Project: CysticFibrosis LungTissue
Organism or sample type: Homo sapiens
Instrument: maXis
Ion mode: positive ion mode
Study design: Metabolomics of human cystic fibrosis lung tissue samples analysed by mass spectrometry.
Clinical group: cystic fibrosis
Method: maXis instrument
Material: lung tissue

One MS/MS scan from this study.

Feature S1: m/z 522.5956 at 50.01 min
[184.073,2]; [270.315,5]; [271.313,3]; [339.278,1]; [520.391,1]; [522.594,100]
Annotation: Tentative composition C36H76N+.
